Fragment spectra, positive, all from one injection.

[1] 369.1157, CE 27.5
69.0342	1 C4H5O+
70.0170	2
81.0341	1 C5H5O+
81.0707	1 C6H9+
85.0289	1 C4H5O2+
91.0546	1 C7H7+
97.0288	1 C5H5O2+
98.9762	1
122.0712	1
127.0395	1 C6H7O3+
137.0597	3 C8H9O2+
147.0441	1 C9H7O2+
163.0387	1 C9H7O3+
167.0708	1 C9H11O3+
177.0536	2 C8H10NaO3+
201.0370	3 C6H10NaO6+
207.0652	1 C11H11O4+
259.0786	1 C9H16NaO7+
327.0385	1
337.0892	14 C14H18NaO8+ loss of CH4O
337.1299	1
369.1156	100 C15H22NaO9+ (precursor)
Interpretation: Best ion formula, uncertain: C15H22NaO9+.

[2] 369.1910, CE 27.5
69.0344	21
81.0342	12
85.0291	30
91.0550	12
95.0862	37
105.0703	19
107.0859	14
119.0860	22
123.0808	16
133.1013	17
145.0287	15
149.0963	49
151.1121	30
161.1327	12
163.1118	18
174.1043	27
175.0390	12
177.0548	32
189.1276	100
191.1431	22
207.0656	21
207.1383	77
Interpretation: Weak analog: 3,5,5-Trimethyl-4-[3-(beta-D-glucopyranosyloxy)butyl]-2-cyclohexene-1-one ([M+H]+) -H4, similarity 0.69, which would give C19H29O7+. Tentative formulas, best first: C19H29O7+ (score 0.89, explains 92%). The first would be C19H28O7 as [M+H]+. Under C19H29O7+: peaks explained: 207.1383 C13H19O2+, 207.0656 C11H11O4+, 191.1431 C13H19O+, 189.1276 C13H17O+, 177.0548 C10H9O3+, 175.0390 C10H7O3+, 163.1118 C11H15O+, 161.1327 C12H17+, 151.1121 C10H15O+, 149.0963 C10H13O+, 145.0287 C9H5O2+, 133.1013 C10H13+, 123.0808 C8H11O+, 119.0860 C9H11+, 107.0859 C8H11+, 105.0703 C8H9+, 95.0862 C7H11+, 91.0550 C7H7+, 85.0291 C4H5O2+, 81.0342 C5H5O+, 69.0344 C4H5O+. Losses from the precursor: C6H10O5 to 207.1383, C6H12O6 to 189.1276.

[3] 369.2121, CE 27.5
59.0500	14 C3H7O+
67.0551	11 C5H7+
69.0344	17 C4H5O+
69.0707	23 C5H9+
81.0706	12 C6H9+
85.0291	28 C4H5O2+
91.0550	13 C7H7+
93.0704	11 C7H9+
95.0862	81 C7H11+
107.0863	14 C8H11+
113.0965	71 C7H13O+
127.0393	12 C6H7O3+
131.1068	56 C7H15O2+
137.0600	21 C8H9O2+
145.0287	16 C9H5O2+
147.0445	11 C9H7O2+
153.1274	10 C10H17O+
163.0759	12 C10H11O2+
167.0709	14 C9H11O3+
171.1381	100 C10H19O2+
177.0546	28 C10H9O3+
207.0650	22
Interpretation: Best ion formula, uncertain: C16H33O9+.

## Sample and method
Organism listed for the study: Forsythia viridissima
Mass spectrometer: Q Exactive
Title: Reference metabolome of Forsythia viridissima, several tissues, redundant spectra removed
